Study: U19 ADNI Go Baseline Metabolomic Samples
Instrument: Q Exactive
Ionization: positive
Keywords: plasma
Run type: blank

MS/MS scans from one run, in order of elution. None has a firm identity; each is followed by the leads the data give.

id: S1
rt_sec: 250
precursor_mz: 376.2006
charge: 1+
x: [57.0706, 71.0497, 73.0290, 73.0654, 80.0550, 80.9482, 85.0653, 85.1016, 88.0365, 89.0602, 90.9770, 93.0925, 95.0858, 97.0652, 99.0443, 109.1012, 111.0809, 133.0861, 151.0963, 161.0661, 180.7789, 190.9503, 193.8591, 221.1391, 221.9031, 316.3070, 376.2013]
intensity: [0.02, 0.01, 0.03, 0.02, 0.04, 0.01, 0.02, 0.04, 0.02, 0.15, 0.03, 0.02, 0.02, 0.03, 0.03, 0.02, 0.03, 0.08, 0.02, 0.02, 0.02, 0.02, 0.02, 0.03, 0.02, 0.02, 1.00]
Small ions: 133.0861 C6H13O3+, 111.0809 C7H11O+, 109.1012 C8H13+, 99.0443 C5H7O2+, 97.0652 C6H9O+, 95.0858 C7H11+, 89.0602 C4H9O2+, 85.1016 C6H13+, 85.0653 C5H9O+, 73.0654 C4H9O+, 73.0290 C3H5O2+, 71.0497 C4H7O+, 57.0706 C4H9+. Commonly read as 133.0861 (polyethylene glycol unit), 89.0602 (polyethylene glycol unit), though other structures fit.

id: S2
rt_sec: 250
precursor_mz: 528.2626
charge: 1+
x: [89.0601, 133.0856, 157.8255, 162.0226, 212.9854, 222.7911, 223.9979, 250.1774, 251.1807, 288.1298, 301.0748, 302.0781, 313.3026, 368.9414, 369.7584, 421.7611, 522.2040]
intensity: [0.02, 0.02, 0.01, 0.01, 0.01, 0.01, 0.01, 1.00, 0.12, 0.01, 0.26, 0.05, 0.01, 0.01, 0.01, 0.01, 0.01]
Ranked ion formulas (unconfirmed): C26H42NO8S+ 0.14.

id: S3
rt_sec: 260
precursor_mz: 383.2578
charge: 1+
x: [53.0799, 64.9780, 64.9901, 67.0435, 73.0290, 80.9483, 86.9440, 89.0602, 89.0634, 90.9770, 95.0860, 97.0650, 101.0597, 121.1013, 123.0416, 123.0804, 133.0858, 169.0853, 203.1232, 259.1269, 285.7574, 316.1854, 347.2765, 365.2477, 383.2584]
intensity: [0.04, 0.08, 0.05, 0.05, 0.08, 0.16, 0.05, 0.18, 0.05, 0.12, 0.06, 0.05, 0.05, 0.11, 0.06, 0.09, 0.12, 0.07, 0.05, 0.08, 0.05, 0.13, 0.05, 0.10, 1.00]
The ion is C25H35O3+.

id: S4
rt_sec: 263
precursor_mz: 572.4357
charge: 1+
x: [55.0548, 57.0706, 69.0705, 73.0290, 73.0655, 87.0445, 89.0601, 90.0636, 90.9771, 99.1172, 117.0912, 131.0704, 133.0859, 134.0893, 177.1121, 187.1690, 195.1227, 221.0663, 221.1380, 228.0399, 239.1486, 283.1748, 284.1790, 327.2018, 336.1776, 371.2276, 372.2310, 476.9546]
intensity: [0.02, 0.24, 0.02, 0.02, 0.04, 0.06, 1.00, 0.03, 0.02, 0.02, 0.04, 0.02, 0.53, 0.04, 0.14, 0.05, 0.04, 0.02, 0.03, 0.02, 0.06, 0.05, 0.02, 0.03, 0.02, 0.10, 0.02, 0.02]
Tentatively CCCCCCCCCCOCCOCCOCCOCCOCCOCCOCCOCCOCCO or a related isomer (C28H58O10, [M+NH4]+). Likely class: Organooxygen compounds.
Candidates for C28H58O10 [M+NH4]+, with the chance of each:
- CCCCCCCCCCOCCOCCOCCOCCOCCOCCOCCOCCOCCO 0.31
- CC(C)CCCCCCCOCCOCCOCCOCCOCCOCCOCCOCCOCCO 0.04
- not listed 0.65
Annotated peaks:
- 57.0706: C4H9+
- 73.0655: C4H9O+
- 87.0445: C4H7O2+
- 89.0601: C4H9O2+
- 133.0859: C6H13O3+
- 177.1121: C8H17O4+
- 187.1690: C11H23O2+
- 239.1486: C10H23O6+
- 283.1748: C12H27O7+
- 371.2276: C16H35O9+

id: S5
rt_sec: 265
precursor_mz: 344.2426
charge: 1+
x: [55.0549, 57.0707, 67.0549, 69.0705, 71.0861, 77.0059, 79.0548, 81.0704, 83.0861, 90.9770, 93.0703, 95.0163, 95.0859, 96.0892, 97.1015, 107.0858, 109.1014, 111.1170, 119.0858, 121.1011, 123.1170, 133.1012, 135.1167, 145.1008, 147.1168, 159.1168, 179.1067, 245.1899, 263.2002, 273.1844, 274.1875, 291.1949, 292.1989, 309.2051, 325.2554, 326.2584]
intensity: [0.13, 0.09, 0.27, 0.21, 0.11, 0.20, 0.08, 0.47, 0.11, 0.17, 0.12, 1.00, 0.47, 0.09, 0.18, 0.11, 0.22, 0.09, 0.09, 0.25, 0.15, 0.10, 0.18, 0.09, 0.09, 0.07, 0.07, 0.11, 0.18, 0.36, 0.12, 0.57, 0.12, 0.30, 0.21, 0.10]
Tentative composition C18H34NO5+.
Annotated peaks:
- 55.0549: C4H7+
- 57.0707: C4H9+
- 67.0549: C5H7+
- 69.0705: C5H9+
- 71.0861: C5H11+
- 79.0548: C6H7+
- 81.0704: C6H9+
- 83.0861: C6H11+
- 93.0703: C7H9+
- 95.0859: C7H11+
- 97.1015: C7H13+
- 107.0858: C8H11+
- 109.1014: C8H13+
- 111.1170: C8H15+
- 119.0858: C9H11+
- 121.1011: C9H13+
- 123.1170: C9H15+
- 133.1012: C10H13+
- 135.1167: C10H15+
- 145.1008: C11H13+
- 147.1168: C11H15+
- 159.1168: C12H15+
- 179.1067: C11H15O2+
- 245.1899: C17H25O+ loss of CH9NO4
- 263.2002: C17H27O2+ loss of CH7NO3
- 273.1844: C18H25O2+ loss of H9NO3
- 291.1949: C18H27O3+ loss of 2 H2O + NH3

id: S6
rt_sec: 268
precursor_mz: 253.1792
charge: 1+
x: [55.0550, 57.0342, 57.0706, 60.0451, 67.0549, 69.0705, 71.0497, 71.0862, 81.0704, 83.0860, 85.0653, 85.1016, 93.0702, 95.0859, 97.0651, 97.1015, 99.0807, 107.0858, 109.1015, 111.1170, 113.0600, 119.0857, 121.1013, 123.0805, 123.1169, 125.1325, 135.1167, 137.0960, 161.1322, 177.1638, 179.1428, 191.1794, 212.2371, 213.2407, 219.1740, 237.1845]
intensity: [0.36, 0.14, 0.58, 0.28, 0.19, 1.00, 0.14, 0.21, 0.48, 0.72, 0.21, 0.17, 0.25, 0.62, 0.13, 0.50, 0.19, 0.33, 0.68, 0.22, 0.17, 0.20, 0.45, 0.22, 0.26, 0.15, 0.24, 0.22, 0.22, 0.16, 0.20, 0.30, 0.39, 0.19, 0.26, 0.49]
Ion C15H25O3+, likely [M+H]+ of C15H24O3; structure open.
Annotated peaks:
- 55.0550: C4H7+
- 57.0342: C3H5O+
- 57.0706: C4H9+
- 67.0549: C5H7+
- 69.0705: C5H9+
- 71.0497: C4H7O+
- 71.0862: C5H11+
- 81.0704: C6H9+
- 83.0860: C6H11+
- 85.0653: C5H9O+
- 85.1016: C6H13+
- 93.0702: C7H9+
- 95.0859: C7H11+
- 97.0651: C6H9O+
- 97.1015: C7H13+
- 99.0807: C6H11O+
- 107.0858: C8H11+
- 109.1015: C8H13+
- 111.1170: C8H15+
- 113.0600: C6H9O2+
- 119.0857: C9H11+
- 121.1013: C9H13+
- 123.0805: C8H11O+
- 123.1169: C9H15+
- 125.1325: C9H17+
- 135.1167: C10H15+
- 137.0960: C9H13O+
- 161.1322: C12H17+ loss of C3H8O3
- 177.1638: C13H21+ loss of C2H4O3
- 179.1428: C12H19O+ loss of C3H6O2
- 191.1794: C14H23+ loss of CH2O3

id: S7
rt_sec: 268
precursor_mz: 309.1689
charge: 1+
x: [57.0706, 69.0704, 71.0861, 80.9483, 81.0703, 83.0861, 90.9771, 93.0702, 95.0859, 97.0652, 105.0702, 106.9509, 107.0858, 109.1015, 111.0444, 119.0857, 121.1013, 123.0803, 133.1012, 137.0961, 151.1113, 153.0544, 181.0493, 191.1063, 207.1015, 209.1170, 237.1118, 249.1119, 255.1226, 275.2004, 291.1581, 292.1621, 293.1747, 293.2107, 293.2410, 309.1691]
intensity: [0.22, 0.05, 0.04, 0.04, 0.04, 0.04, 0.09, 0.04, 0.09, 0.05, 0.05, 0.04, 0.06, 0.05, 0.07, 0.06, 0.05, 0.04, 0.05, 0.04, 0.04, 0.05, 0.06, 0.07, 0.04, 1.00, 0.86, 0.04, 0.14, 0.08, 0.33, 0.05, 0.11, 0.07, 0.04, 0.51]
Tentative composition C17H25O5+. This spectrum alone may not be enough to confirm it.
Annotated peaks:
- 57.0706: C4H9+
- 69.0704: C5H9+
- 95.0859: C7H11+
- 97.0652: C6H9O+
- 105.0702: C8H9+
- 107.0858: C8H11+
- 109.1015: C8H13+
- 111.0444: C6H7O2+
- 119.0857: C9H11+
- 121.1013: C9H13+
- 133.1012: C10H13+
- 151.1113: C10H15O+
- 153.0544: C8H9O3+
- 181.0493: C9H9O4+
- 191.1063: C12H15O2+
- 209.1170: C12H17O3+
- 237.1118: C13H17O4+ loss of C4H8O
- 249.1119: C14H17O4+ loss of C3H8O
- 255.1226: C13H19O5+ loss of C4H6
- 309.1691: C17H25O5+ precursor

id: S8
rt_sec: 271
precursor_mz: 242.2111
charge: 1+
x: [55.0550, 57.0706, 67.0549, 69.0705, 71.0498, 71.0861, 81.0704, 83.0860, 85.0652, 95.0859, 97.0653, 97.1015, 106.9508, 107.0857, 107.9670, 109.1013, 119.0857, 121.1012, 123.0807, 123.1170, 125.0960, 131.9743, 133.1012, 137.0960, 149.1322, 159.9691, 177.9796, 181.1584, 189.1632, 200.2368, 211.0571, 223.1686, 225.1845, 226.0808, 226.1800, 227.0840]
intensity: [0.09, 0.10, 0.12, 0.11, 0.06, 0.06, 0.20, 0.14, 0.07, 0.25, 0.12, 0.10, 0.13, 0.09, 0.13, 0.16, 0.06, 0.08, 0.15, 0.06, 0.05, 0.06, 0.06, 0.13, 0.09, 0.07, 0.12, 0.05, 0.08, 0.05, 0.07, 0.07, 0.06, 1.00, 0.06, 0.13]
Tentative composition C14H28NO2+. Another ion of the same compound would help confirm this. Some main peaks are unassigned, so the spectrum may be mixed.

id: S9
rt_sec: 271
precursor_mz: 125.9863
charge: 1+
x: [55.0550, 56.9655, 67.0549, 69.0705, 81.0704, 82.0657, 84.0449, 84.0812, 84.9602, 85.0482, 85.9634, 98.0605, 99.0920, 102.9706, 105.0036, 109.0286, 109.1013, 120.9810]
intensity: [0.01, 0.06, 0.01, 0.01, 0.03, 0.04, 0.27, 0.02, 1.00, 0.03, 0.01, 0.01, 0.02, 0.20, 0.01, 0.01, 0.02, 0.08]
Probably not a sample metabolite as such: calcium adduct ion, CaC3H4NO2+.

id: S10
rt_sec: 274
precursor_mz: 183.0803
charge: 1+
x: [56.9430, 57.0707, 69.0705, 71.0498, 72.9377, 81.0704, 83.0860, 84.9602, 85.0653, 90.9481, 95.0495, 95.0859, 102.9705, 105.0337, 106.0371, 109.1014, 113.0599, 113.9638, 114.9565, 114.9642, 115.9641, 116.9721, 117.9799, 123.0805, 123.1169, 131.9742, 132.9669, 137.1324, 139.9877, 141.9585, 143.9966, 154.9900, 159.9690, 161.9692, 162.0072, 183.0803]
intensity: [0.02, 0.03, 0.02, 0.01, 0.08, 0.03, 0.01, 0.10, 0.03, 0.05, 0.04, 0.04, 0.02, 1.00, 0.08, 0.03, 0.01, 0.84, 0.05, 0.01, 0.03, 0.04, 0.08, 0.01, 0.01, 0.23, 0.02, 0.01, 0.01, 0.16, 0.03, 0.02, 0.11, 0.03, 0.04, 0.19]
Best structure, with high confidence: Benzophenone, O=C(c1ccccc1)c1ccccc1 (C13H10O, [M+H]+). Some main peaks are unassigned, so the spectrum may be mixed.

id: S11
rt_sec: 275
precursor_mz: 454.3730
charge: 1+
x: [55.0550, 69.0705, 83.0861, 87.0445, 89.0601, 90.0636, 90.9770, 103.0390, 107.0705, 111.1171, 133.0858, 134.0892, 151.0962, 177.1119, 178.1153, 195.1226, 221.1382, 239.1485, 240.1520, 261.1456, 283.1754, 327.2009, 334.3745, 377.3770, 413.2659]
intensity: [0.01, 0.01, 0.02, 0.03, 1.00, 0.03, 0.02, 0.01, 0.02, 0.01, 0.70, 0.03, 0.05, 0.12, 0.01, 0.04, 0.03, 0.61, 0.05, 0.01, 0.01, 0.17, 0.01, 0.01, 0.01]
Tentatively CCCCCCCCCCCOCCOCCOCCOCCOCCOCCO or a related isomer (C23H48O7, [M+NH4]+).
Annotated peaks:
- 89.0601: C4H9O2+
- 133.0858: C6H13O3+
- 151.0962: C6H15O4+
- 177.1119: C8H17O4+
- 239.1485: C10H23O6+

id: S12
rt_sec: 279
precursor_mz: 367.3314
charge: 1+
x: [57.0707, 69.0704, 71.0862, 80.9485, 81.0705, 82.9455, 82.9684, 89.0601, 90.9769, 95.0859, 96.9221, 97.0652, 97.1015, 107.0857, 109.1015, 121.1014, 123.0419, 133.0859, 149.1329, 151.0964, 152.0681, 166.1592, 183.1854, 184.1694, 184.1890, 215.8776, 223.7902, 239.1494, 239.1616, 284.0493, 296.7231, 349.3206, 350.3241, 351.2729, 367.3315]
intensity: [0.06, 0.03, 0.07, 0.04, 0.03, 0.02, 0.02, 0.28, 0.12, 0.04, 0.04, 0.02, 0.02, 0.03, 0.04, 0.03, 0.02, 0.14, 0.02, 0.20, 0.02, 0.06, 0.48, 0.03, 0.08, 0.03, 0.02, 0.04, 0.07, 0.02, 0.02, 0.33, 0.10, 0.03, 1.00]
Ion C22H43N2O2+, likely [M+H]+ of C22H42N2O2; structure open.

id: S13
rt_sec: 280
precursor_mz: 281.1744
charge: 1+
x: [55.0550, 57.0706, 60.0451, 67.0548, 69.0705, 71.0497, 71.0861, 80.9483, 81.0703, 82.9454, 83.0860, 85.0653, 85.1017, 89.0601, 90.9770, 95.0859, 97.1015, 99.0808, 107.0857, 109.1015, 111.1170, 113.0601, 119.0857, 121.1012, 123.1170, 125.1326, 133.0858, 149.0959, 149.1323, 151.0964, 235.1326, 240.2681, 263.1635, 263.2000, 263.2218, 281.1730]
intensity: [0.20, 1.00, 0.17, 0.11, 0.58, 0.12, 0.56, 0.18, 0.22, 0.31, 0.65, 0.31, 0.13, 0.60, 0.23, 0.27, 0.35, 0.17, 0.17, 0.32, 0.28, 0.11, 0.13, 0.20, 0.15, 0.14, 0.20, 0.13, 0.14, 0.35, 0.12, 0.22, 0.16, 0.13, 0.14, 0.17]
Ion C16H25O4+, likely [M+H]+ of C16H24O4; structure open.
Annotated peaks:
- 55.0550: C4H7+
- 57.0706: C4H9+
- 67.0548: C5H7+
- 69.0705: C5H9+
- 71.0497: C4H7O+
- 71.0861: C5H11+
- 81.0703: C6H9+
- 83.0860: C6H11+
- 85.0653: C5H9O+
- 85.1017: C6H13+
- 95.0859: C7H11+
- 97.1015: C7H13+
- 99.0808: C6H11O+
- 107.0857: C8H11+
- 109.1015: C8H13+
- 111.1170: C8H15+
- 113.0601: C6H9O2+
- 119.0857: C9H11+
- 121.1012: C9H13+
- 123.1170: C9H15+
- 125.1326: C9H17+
- 149.0959: C10H13O+
- 149.1323: C11H17+
- 151.0964: C6H15O4+
- 235.1326: C14H19O3+ loss of C2H6O
- 281.1730: C16H25O4+ precursor

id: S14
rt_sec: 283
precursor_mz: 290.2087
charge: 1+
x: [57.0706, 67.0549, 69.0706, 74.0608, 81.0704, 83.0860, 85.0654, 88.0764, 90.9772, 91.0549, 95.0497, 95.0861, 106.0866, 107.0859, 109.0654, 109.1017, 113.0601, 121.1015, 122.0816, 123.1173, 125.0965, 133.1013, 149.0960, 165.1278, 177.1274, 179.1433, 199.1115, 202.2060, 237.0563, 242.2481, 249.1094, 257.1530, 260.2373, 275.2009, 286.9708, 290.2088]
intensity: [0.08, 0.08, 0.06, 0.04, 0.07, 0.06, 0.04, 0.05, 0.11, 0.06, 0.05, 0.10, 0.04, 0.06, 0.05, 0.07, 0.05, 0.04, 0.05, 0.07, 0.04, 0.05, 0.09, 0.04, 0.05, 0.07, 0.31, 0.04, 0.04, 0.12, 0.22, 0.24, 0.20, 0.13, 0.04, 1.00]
The ion is C16H29NNaO2+. Another ion of the same compound would help confirm this.

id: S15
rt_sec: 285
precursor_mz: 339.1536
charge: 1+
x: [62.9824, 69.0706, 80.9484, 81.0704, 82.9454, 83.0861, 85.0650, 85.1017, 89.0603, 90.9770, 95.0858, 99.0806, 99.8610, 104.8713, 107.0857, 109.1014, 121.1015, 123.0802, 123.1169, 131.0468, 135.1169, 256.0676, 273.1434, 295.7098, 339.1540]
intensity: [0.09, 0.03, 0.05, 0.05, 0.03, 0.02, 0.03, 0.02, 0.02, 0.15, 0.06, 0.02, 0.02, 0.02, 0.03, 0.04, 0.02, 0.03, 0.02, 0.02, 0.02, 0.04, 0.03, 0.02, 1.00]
Small ions: 135.1169 C10H15+, 123.1169 C9H15+, 123.0802 C8H11O+, 121.1015 C9H13+, 109.1014 C8H13+, 107.0857 C8H11+, 99.0806 C6H11O+, 95.0858 C7H11+, 89.0603 C4H9O2+, 85.1017 C6H13+, 85.0650 C5H9O+, 83.0861 C6H11+, 81.0704 C6H9+, 69.0706 C5H9+.

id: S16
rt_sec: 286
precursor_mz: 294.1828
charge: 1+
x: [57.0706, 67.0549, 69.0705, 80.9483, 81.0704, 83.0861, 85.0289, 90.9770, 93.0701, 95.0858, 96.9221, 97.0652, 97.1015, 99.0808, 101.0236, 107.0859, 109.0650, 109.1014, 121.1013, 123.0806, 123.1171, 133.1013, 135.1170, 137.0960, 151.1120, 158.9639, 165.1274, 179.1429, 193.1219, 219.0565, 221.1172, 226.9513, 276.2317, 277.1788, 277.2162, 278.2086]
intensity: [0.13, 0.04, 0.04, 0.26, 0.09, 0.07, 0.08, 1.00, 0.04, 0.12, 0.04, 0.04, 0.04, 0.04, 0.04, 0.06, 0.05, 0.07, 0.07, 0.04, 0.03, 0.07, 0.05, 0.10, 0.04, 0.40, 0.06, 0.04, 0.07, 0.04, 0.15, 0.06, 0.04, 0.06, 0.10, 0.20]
The ion is C15H29KNO2+. Another ion of the same compound would help confirm this. Some main peaks are unassigned, so the spectrum may be mixed.
